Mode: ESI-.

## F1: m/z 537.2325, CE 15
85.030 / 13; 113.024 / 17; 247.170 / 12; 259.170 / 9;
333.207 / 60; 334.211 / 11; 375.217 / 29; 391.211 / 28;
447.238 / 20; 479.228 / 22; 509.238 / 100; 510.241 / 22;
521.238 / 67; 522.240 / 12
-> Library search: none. Candidate ion formulas, none certain: C27H37O11- (score 0.60, explains 87%). Assuming C27H37O11-: assigned ions: 509.238 C26H37O10-, 479.228 C25H35O9-, 447.238 C25H35O7-, 391.211 C22H31O6-, 375.217 C22H31O5-, 333.207 C20H29O4-, 259.170 C17H23O2-, 247.170 C16H23O2-, 113.024 C5H5O3-, 85.030 C4H5O2-. Mass differences fit CO to 509.238. Elutes at 6.2 min.

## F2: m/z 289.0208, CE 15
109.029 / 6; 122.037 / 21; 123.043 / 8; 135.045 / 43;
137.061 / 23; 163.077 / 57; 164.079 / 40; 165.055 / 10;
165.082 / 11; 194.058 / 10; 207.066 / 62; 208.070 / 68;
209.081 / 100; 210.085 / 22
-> Tentative composition C11H11O7S-. The selected precursor is its M+2 isotope peak. Elutes at 2.5 min.

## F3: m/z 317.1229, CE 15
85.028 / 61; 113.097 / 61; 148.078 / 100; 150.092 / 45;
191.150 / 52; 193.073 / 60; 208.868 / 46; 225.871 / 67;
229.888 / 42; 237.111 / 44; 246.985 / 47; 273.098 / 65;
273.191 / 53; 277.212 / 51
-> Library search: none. No formula scored well. Elutes at 5.7 min.

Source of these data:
MS platform: Waters SYNAPT G2-S
